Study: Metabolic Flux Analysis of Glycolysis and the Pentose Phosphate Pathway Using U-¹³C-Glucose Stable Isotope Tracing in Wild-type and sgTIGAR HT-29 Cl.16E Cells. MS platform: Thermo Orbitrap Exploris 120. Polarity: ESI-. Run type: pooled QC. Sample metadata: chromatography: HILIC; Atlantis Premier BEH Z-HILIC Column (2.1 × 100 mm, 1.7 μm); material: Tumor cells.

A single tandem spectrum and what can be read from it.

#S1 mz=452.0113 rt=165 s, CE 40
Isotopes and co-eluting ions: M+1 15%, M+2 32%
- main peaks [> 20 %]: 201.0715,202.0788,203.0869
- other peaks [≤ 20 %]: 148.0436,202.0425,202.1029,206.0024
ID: No annotation.
